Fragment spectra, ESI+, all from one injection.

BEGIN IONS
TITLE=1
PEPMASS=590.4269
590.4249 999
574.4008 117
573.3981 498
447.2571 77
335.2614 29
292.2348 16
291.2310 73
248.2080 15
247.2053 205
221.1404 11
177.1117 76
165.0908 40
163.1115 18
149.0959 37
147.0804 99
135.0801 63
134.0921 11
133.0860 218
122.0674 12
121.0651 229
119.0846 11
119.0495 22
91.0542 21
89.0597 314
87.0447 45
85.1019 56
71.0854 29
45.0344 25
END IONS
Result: Tentatively CCCCCCCCCc1ccc(OCCOCCOCCOCCOCCOCCOCCOCCO)cc1 or a related isomer (C31H56O9, [M+NH4]+). Eluted at 10.3 min.
Fragment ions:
  m/z 45.0344 C2H5O+
  m/z 71.0854 C5H11+
  m/z 85.1019 C6H13+
  m/z 87.0447 C4H7O2+
  m/z 91.0542 C7H7+
  m/z 119.0495 C8H7O+
  m/z 121.0651 C8H9O+
  m/z 135.0801 C9H11O+
  m/z 147.0804 C10H11O+
  m/z 149.0959 C10H13O+
  m/z 165.0908 C10H13O2+
  m/z 247.2053 C17H27O+
  m/z 291.2310 C19H31O2+
  m/z 447.2571 C22H39O9+
  m/z 573.3981 C31H57O9+
  m/z 590.4249 C31H60NO9+ (precursor)
Ranked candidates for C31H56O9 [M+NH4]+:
  CCCCCCC(C)(C)c1ccc(OCCOCCOCCOCCOCCOCCOCCOCCO)cc1: 0.19
  CCCCCCCCCc1ccc(OCCOCCOCCOCCOCCOCCOCCOCCO)cc1: 0.18
  not listed: 0.63

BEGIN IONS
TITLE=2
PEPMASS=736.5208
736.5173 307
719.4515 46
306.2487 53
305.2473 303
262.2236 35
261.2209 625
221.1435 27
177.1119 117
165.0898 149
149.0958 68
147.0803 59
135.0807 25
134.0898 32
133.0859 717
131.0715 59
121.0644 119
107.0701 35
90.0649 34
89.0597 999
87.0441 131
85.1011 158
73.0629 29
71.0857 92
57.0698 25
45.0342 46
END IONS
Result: Likely formula C38H70O12 ([M+NH4]+, ion C38H74NO12+). Class: Phenol ethers. Eluted at 10.3 min.
Fragment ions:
  m/z 45.0342 C2H5O+
  m/z 71.0857 C5H11+
  m/z 85.1011 C6H13+
  m/z 87.0441 C4H7O2+
  m/z 89.0597 C4H9O2+
  m/z 121.0644 C8H9O+
  m/z 133.0859 C6H13O3+
  m/z 147.0803 C10H11O+
  m/z 149.0958 C10H13O+
  m/z 177.1119 C8H17O4+
  m/z 261.2209 C18H29O+
  m/z 305.2473 C20H33O2+
  m/z 736.5173 C38H74NO12+ (precursor)
Ranked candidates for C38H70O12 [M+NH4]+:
  CCCCCCCCCCc1ccc(OCCOCCOCCOCCOCCOCCOCCOCCOCCOCCOCCO)cc1 (in silico): 0.12
  not listed: 0.88

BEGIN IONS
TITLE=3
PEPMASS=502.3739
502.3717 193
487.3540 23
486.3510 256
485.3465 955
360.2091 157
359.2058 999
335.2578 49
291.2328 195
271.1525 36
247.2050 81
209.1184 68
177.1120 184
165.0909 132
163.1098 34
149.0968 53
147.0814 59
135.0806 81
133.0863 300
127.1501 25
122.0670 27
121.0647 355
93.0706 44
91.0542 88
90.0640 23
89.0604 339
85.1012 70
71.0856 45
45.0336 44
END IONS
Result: Tentatively CCCCCCCCCc1ccc(OCCOCCOCCOCCOCCOCCO)cc1 or a related isomer (C27H48O7, [M+NH4]+). Class: Benzene and substituted derivatives. Eluted at 10.3 min.
Fragment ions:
  m/z 45.0336 C2H5O+
  m/z 71.0856 C5H11+
  m/z 85.1012 C6H13+
  m/z 91.0542 C7H7+
  m/z 93.0706 C7H9+
  m/z 121.0647 C8H9O+
  m/z 135.0806 C9H11O+
  m/z 147.0814 C10H11O+
  m/z 149.0968 C10H13O+
  m/z 165.0909 C10H13O2+
  m/z 209.1184 C12H17O3+
  m/z 247.2050 C17H27O+
  m/z 359.2058 C18H31O7+
  m/z 485.3465 C27H49O7+
  m/z 502.3717 C27H52NO7+ (precursor)
Ranked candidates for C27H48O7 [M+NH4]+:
  CCCCCCC(C)(C)c1ccc(OCCOCCOCCOCCOCCOCCO)cc1: 0.21
  CCCCCCCCCc1ccc(OCCOCCOCCOCCOCCOCCO)cc1: 0.14
  not listed: 0.65

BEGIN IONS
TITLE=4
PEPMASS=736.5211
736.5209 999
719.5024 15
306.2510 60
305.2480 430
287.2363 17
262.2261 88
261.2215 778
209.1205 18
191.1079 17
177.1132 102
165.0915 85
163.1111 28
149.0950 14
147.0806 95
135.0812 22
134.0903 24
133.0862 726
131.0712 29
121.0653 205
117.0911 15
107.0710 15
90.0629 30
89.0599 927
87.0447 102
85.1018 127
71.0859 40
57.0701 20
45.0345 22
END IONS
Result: Likely formula C38H70O12 ([M+NH4]+, ion C38H74NO12+). Eluted at 10.4 min.
Fragment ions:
  m/z 71.0859 C5H11+
  m/z 85.1018 C6H13+
  m/z 87.0447 C4H7O2+
  m/z 89.0599 C4H9O2+
  m/z 121.0653 C8H9O+
  m/z 133.0862 C6H13O3+
  m/z 147.0806 C10H11O+
  m/z 165.0915 C10H13O2+
  m/z 177.1132 C8H17O4+
  m/z 261.2215 C18H29O+
  m/z 305.2480 C20H33O2+
  m/z 736.5209 C38H74NO12+ (precursor)
Ranked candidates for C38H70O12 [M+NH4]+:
  CCCCCCCCCCc1ccc(OCCOCCOCCOCCOCCOCCOCCOCCOCCOCCOCCO)cc1 (in silico): 0.12
  not listed: 0.88

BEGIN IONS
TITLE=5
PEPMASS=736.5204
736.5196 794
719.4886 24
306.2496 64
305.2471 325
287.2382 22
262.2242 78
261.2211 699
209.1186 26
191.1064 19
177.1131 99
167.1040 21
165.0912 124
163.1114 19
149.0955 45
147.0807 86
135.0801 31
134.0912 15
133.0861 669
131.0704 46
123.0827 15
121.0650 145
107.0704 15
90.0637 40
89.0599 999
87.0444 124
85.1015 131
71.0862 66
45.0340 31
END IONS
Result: Likely formula C38H70O12 ([M+NH4]+, ion C38H74NO12+). Eluted at 10.4 min.
Fragment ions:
  m/z 71.0862 C5H11+
  m/z 85.1015 C6H13+
  m/z 87.0444 C4H7O2+
  m/z 89.0599 C4H9O2+
  m/z 121.0650 C8H9O+
  m/z 131.0704 C6H11O3+
  m/z 133.0861 C6H13O3+
  m/z 147.0807 C10H11O+
  m/z 149.0955 C10H13O+
  m/z 165.0912 C10H13O2+
  m/z 177.1131 C8H17O4+
  m/z 261.2211 C18H29O+
  m/z 305.2471 C20H33O2+
  m/z 736.5196 C38H74NO12+ (precursor)
Ranked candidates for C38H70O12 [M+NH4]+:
  CCCCCCCCCCc1ccc(OCCOCCOCCOCCOCCOCCOCCOCCOCCOCCOCCO)cc1 (in silico): 0.12
  not listed: 0.88

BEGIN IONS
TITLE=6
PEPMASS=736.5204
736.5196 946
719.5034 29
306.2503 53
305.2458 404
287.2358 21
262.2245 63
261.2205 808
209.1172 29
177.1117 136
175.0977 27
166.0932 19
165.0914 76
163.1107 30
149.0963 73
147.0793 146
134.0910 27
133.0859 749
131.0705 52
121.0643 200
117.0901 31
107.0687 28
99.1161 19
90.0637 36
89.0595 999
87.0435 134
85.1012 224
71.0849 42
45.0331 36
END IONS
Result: Likely formula C38H70O12 ([M+NH4]+, ion C38H74NO12+). Class: Phenol ethers. Eluted at 10.5 min.
Fragment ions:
  m/z 71.0849 C5H11+
  m/z 85.1012 C6H13+
  m/z 87.0435 C4H7O2+
  m/z 89.0595 C4H9O2+
  m/z 121.0643 C8H9O+
  m/z 131.0705 C6H11O3+
  m/z 133.0859 C6H13O3+
  m/z 149.0963 C10H13O+
  m/z 165.0914 C10H13O2+
  m/z 177.1117 C8H17O4+
  m/z 261.2205 C18H29O+
  m/z 736.5196 C38H74NO12+ (precursor)
Ranked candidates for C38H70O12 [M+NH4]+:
  CCCCCCCCCCc1ccc(OCCOCCOCCOCCOCCOCCOCCOCCOCCOCCOCCO)cc1 (in silico): 0.12
  not listed: 0.88

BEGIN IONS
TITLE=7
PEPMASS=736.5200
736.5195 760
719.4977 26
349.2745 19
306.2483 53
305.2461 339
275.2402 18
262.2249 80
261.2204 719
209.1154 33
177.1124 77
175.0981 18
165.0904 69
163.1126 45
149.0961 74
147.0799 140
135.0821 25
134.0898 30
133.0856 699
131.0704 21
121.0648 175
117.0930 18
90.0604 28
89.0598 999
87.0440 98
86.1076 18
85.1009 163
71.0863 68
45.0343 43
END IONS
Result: Likely formula C38H70O12 ([M+NH4]+, ion C38H74NO12+). Eluted at 10.5 min.
Fragment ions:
  m/z 45.0343 C2H5O+
  m/z 71.0863 C5H11+
  m/z 85.1009 C6H13+
  m/z 87.0440 C4H7O2+
  m/z 89.0598 C4H9O2+
  m/z 121.0648 C8H9O+
  m/z 133.0856 C6H13O3+
  m/z 147.0799 C10H11O+
  m/z 149.0961 C10H13O+
  m/z 163.1126 C11H15O+
  m/z 165.0904 C10H13O2+
  m/z 177.1124 C8H17O4+
  m/z 261.2204 C18H29O+
  m/z 736.5195 C38H74NO12+ (precursor)
Ranked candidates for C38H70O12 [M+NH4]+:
  CCCCCCCCCCc1ccc(OCCOCCOCCOCCOCCOCCOCCOCCOCCOCCOCCO)cc1 (in silico): 0.12
  not listed: 0.88

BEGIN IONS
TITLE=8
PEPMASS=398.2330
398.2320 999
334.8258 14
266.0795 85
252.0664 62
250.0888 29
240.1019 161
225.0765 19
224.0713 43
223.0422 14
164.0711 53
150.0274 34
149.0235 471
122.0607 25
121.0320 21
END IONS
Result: [M+H]+ of C24H31NO4; probably Diethylamino hydroxybenzoyl hexyl benzoate, CCCCCCOC(=O)c1ccccc1C(=O)c1ccc(N(CC)CC)cc1O or a near isomer. Eluted at 10.6 min.
Fragment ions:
  m/z 122.0607 C7H8NO+
  m/z 149.0235 C8H5O3+
  m/z 164.0711 C9H10NO2+
  m/z 224.0713 C14H10NO2+
  m/z 240.1019 C15H14NO2+
  m/z 398.2320 C24H32NO4+ (precursor)
Ranked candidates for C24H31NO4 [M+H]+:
  Diethylamino hydroxybenzoyl hexyl benzoate, CCCCCCOC(=O)c1ccccc1C(=O)c1ccc(N(CC)CC)cc1O: 0.44
  hexyl 2-[3-(diethylamino)-2-hydroxybenzoyl]benzoate, CCCCCCOC(=O)c1ccccc1C(=O)c1cccc(N(CC)CC)c1O: 0.03
  not listed: 0.53

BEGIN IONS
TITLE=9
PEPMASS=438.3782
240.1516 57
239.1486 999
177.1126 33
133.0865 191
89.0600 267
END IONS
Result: Likely formula C23H48O6 ([M+NH4]+, ion C23H52NO6+). Eluted at 10.7 min.
Fragment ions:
  m/z 239.1486 C10H23O6+
Ranked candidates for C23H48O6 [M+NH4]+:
  2-[2-[2-[2-(2-tridecoxyethoxy)ethoxy]ethoxy]ethoxy]ethanol, CCCCCCCCCCCCCOCCOCCOCCOCCOCCO: 0.15
  CCCCCCCCCCCC(C)OCCOCCOCCOCCOCCO (in silico): 0.05
  not listed: 0.80

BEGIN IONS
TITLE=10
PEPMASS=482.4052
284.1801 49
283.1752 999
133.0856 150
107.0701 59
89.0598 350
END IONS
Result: Likely formula C25H52O7 ([M+NH4]+, ion C25H56NO7+). A better scan would help confirm this. Eluted at 10.7 min.
Fragment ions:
  m/z 107.0701 C4H11O3+
  m/z 283.1752 C12H27O7+
Ranked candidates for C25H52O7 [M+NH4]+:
  CCCCCCCCCCCCCOCCOCCOCCOCCOCCOCCO: 0.25
  CCCCCCCCCCCC(C)OCCOCCOCCOCCOCCOCCO (in silico): 0.05
  not listed: 0.70

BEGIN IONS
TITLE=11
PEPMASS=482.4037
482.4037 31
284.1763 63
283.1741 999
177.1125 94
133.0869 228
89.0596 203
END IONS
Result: Likely formula C25H52O7 ([M+NH4]+, ion C25H56NO7+). Class: Organooxygen compounds. A better scan would help confirm this. Eluted at 10.8 min.
Fragment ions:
  m/z 283.1741 C12H27O7+
  m/z 482.4037 C25H56NO7+ (precursor)
Ranked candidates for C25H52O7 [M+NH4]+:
  CCCCCCCCCCCCCOCCOCCOCCOCCOCCOCCO: 0.25
  CCCCCCCCCCCC(C)OCCOCCOCCOCCOCCOCCO (in silico): 0.05
  not listed: 0.70

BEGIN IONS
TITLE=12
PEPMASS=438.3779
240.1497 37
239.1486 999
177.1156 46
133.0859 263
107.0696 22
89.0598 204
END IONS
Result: Likely formula C23H48O6 ([M+NH4]+, ion C23H52NO6+). Eluted at 10.8 min.
Fragment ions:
  m/z 239.1486 C10H23O6+
Ranked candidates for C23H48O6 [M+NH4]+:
  2-[2-[2-[2-(2-tridecoxyethoxy)ethoxy]ethoxy]ethoxy]ethanol, CCCCCCCCCCCCCOCCOCCOCCOCCOCCO: 0.13
  CCCCCCCCCCCC(C)OCCOCCOCCOCCOCCO (in silico): 0.08
  CCCCCCCC(CCCCC)OCCOCCOCCOCCOCCO: 0.03
  not listed: 0.76

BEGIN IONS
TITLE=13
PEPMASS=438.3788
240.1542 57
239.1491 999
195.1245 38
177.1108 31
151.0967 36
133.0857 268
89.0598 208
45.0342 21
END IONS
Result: Likely formula C23H48O6 ([M+NH4]+, ion C23H52NO6+). Class: Organooxygen compounds. Eluted at 10.8 min.
Fragment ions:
  m/z 239.1491 C10H23O6+
Ranked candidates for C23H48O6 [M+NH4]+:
  2-[2-[2-[2-(2-tridecoxyethoxy)ethoxy]ethoxy]ethoxy]ethanol, CCCCCCCCCCCCCOCCOCCOCCOCCOCCO: 0.13
  CCCCCCCCCCCC(C)OCCOCCOCCOCCOCCO (in silico): 0.08
  CCCCCCCC(CCCCC)OCCOCCOCCOCCOCCO: 0.03
  not listed: 0.76

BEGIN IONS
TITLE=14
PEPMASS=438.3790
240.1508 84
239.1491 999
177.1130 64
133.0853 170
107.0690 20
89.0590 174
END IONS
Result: Likely formula C23H48O6 ([M+NH4]+, ion C23H52NO6+). Eluted at 10.8 min.
Fragment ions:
  m/z 239.1491 C10H23O6+
Ranked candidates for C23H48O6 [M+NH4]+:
  2-[2-[2-[2-(2-tridecoxyethoxy)ethoxy]ethoxy]ethoxy]ethanol, CCCCCCCCCCCCCOCCOCCOCCOCCOCCO: 0.13
  CCCCCCCCCCCC(C)OCCOCCOCCOCCOCCO (in silico): 0.08
  CCCCCCCC(CCCCC)OCCOCCOCCOCCOCCO: 0.03
  not listed: 0.76

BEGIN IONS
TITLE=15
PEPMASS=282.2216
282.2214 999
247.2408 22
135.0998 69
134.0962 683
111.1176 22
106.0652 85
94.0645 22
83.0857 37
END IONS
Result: [M+H]+ of C20H27N; best candidate, uncertain: N-phenyl-4-(2,4,4-trimethylpentan-2-yl)aniline, CC(C)(C)CC(C)(C)c1ccc(Nc2ccccc2)cc1. Class: Benzene and substituted derivatives. Eluted at 11.1 min.
Fragment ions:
  m/z 83.0857 C6H11+
  m/z 106.0652 C7H8N+
  m/z 134.0962 C9H12N+
  m/z 282.2214 C20H28N+ (precursor)
Ranked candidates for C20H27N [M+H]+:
  N-phenyl-4-(2,4,4-trimethylpentan-2-yl)aniline, CC(C)(C)CC(C)(C)c1ccc(Nc2ccccc2)cc1: 0.56
  DBDPA, CC(C)(C)c1ccc(Nc2ccc(C(C)(C)C)cc2)cc1: 0.10
  4-(2-methylheptan-2-yl)-N-phenylaniline, CCCCCC(C)(C)c1ccc(Nc2ccccc2)cc1: 0.06
  not listed: 0.28

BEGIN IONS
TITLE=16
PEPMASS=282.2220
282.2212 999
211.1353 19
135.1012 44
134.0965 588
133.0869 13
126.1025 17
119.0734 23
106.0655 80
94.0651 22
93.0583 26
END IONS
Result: [M+H]+ of C20H27N; best candidate, uncertain: N-phenyl-4-(2,4,4-trimethylpentan-2-yl)aniline, CC(C)(C)CC(C)(C)c1ccc(Nc2ccccc2)cc1. Eluted at 11.1 min.
Fragment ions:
  m/z 106.0655 C7H8N+
  m/z 134.0965 C9H12N+
  m/z 282.2212 C20H28N+ (precursor)
Ranked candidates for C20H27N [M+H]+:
  N-phenyl-4-(2,4,4-trimethylpentan-2-yl)aniline, CC(C)(C)CC(C)(C)c1ccc(Nc2ccccc2)cc1: 0.56
  DBDPA, CC(C)(C)c1ccc(Nc2ccc(C(C)(C)C)cc2)cc1: 0.10
  4-(2-methylheptan-2-yl)-N-phenylaniline, CCCCCC(C)(C)c1ccc(Nc2ccccc2)cc1: 0.06
  not listed: 0.28

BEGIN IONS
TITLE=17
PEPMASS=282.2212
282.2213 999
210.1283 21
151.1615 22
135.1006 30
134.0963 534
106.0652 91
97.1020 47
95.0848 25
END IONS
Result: [M+H]+ of C20H27N; best candidate, uncertain: N-phenyl-4-(2,4,4-trimethylpentan-2-yl)aniline, CC(C)(C)CC(C)(C)c1ccc(Nc2ccccc2)cc1. Eluted at 11.1 min.
Fragment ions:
  m/z 95.0848 C7H11+
  m/z 97.1020 C7H13+
  m/z 106.0652 C7H8N+
  m/z 134.0963 C9H12N+
  m/z 282.2213 C20H28N+ (precursor)
Ranked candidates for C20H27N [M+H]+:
  N-phenyl-4-(2,4,4-trimethylpentan-2-yl)aniline, CC(C)(C)CC(C)(C)c1ccc(Nc2ccccc2)cc1: 0.56
  DBDPA, CC(C)(C)c1ccc(Nc2ccc(C(C)(C)C)cc2)cc1: 0.10
  4-(2-methylheptan-2-yl)-N-phenylaniline, CCCCCC(C)(C)c1ccc(Nc2ccccc2)cc1: 0.06
  not listed: 0.28

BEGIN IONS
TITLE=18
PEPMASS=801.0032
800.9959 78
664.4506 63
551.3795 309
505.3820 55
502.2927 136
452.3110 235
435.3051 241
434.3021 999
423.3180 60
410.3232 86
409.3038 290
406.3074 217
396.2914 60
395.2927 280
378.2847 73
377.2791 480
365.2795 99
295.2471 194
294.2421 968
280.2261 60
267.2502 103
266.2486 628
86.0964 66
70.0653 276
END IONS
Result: Fragments with one fitting formula: 86.0964 C5H12N+, 70.0653 C4H8N+. Commonly read as 70.0653 (proline immonium), though other structures fit. No formula scored well. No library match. Eluted at 11.7 min.

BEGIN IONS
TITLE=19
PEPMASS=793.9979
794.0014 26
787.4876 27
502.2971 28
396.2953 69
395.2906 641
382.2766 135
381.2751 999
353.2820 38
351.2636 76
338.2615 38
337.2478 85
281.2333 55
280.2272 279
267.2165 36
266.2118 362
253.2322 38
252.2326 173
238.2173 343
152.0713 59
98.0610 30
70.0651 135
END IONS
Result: Fragments with one fitting formula: 152.0713 C8H10NO2+, 70.0651 C4H8N+. No formula scored well. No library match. Eluted at 12.0 min.

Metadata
Sample origin: Streptomyces sp. BRA-346
MS platform: ESI-qQTOF Impact II
Study design: Streptomyces sp. BRA-346 was grown in four culture media (A1, TSB, TSBY, ISP2) to compare secondary metabolite production. Ethyl acetate extracts were analysed by UPLC-MS/MS, with medium-only controls and DMSO blanks. A1 was grown in two independent batches (C3 and C5).
Method: positive mode UPLC-MS/MS
Medium: TSBY
Extract: ethyl acetate crude extract
Study: Streptomyces sp. BRA-346 CultureMediaVariation
Tags: Marine Bacteria, Epoxyketone peptides, Proteasome inhibitors, Lipopeptides, Metabolomics, NP3_MS_Workflow
Repository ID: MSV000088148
